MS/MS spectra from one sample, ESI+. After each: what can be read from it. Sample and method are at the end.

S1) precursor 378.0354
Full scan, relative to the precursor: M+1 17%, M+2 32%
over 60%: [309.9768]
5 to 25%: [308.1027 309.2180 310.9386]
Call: Likely inorganic or metal-containing ion. This scan alone may not settle the call. Retention 3358 s. Collision energy 35.

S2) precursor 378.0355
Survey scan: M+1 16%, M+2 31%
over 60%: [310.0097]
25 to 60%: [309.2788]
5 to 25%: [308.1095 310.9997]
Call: Likely inorganic or metal-containing ion. This scan alone may not settle the call. Retention 3360 s. Collision energy 35.

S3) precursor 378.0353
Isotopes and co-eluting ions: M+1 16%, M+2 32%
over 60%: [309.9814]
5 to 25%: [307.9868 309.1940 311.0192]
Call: Likely inorganic or metal-containing ion. This scan alone may not settle the call. Retention 3362 s. Collision energy 35.

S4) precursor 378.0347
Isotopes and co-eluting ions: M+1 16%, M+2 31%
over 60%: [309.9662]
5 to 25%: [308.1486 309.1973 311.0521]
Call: Likely inorganic or metal-containing ion. This scan alone may not settle the call. Retention 3365 s. Collision energy 35.

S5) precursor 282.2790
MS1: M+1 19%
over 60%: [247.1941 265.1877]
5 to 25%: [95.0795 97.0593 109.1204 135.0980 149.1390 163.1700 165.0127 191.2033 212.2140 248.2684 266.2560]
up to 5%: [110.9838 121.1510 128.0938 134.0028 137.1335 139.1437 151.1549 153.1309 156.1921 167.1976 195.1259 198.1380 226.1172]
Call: Best ion formula, uncertain: C18H36NO+. The call may need more than this one scan. Much of the strong signal is not assigned to this ion. Retention 3366 s. Collision energy 35.

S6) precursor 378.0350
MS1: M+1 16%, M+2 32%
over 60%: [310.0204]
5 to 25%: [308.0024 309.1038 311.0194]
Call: Likely inorganic or metal-containing ion. This scan alone may not settle the call. Retention 3367 s. Collision energy 35.

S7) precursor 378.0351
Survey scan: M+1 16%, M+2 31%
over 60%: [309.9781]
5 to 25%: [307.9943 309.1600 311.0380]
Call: Likely inorganic or metal-containing ion. Retention 3369 s. Collision energy 35.

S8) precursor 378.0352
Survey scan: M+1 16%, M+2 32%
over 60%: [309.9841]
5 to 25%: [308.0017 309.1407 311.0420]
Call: Likely inorganic or metal-containing ion. This scan alone may not settle the call. Retention 3371 s. Collision energy 35.

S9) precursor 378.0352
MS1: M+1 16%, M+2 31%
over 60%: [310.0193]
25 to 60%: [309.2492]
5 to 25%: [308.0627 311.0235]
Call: Likely inorganic or metal-containing ion. This scan alone may not settle the call. Retention 3375 s. Collision energy 35.

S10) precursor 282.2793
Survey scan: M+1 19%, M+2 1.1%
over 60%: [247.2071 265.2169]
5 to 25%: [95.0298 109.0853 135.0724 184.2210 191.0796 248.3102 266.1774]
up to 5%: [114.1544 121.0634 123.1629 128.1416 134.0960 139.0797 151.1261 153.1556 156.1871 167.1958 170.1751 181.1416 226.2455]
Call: Best ion formula, uncertain: C18H36NO+. The call may need more than this one scan. Much of the strong signal is not assigned to this ion. Retention 3375 s. Collision energy 35.

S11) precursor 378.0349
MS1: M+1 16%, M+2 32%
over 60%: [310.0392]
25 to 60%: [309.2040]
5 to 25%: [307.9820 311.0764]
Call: Likely inorganic or metal-containing ion. This scan alone may not settle the call. Retention 3377 s. Collision energy 35.

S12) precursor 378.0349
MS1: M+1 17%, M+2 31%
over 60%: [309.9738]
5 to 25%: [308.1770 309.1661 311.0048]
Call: Likely inorganic or metal-containing ion. This scan alone may not settle the call. Retention 3379 s. Collision energy 35.

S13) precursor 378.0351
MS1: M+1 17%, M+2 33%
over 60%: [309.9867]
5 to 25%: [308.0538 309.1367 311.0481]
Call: Likely inorganic or metal-containing ion. This scan alone may not settle the call. Retention 3384 s. Collision energy 35.

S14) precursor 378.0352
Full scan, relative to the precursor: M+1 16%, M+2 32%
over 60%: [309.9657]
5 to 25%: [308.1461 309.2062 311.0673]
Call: Likely inorganic or metal-containing ion. This scan alone may not settle the call. Retention 3386 s. Collision energy 35.

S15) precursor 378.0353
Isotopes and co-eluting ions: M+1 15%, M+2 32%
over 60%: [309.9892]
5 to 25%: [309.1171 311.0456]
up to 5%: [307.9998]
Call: Likely inorganic or metal-containing ion. This scan alone may not settle the call. Retention 3388 s. Collision energy 35.

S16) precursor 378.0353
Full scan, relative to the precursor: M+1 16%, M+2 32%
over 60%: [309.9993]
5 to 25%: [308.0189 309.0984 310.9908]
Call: Likely inorganic or metal-containing ion. This scan alone may not settle the call. Retention 3390 s. Collision energy 35.

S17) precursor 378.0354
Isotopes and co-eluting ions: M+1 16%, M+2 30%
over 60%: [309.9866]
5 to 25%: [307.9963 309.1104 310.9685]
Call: Likely inorganic or metal-containing ion. This scan alone may not settle the call. Retention 3392 s. Collision energy 35.

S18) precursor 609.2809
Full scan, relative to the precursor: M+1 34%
over 60%: [397.1885 398.1970 [C23H28NO5+] 448.2366 449.2128]
25 to 60%: [578.3093]
5 to 25%: [195.0572 [C12H7N2O+] 196.0498 236.0881 365.2364 366.2556 368.0370 [C18H10NO8+] 369.2012 [C18H29N2O6+] 436.2322 [C23H34NO7+ (C10H7NO2 lost)] 437.2915 577.2549 [C32H37N2O8+ (CH4O lost)]]
up to 5%: [174.0913 224.2155 237.1908 337.2575 348.2847 434.2404 435.3395 592.2360 593.2418]
Call: Tentatively Reserpine, COC(=O)C1C2CC3c4[nH]c5cc(OC)ccc5c4CCN3CC2CC(OC(=O)c2cc(OC)c(OC)c(OC)c2)C1OC (C33H40N2O9, [M+H]+). This scan alone may not settle the call. Retention 3393 s. Collision energy 35.
Chance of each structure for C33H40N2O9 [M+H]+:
Reserpine, COC(=O)C1C2CC3c4[nH]c5cc(OC)ccc5c4CCN3CC2CC(OC(=O)c2cc(OC)c(OC)c(OC)c2)C1OC: 0.52
Methoserpidine, COC(=O)C1C2CC3c4[nH]c5ccc(OC)cc5c4CCN3CC2CC(OC(=O)c2cc(OC)c(OC)c(OC)c2)C1OC: 0.06
something else: 0.42

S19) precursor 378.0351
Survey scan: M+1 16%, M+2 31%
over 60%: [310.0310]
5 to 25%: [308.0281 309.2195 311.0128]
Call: Likely inorganic or metal-containing ion. This scan alone may not settle the call. Retention 3393 s. Collision energy 35.

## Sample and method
Listed for the study as a whole: Jatropha curcas, blank sample
MS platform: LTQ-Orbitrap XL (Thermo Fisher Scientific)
This injection: tissue: fruit; isolate: KDRI2022_SE15_JC0001; organism: Jatropha curcas
Dataset: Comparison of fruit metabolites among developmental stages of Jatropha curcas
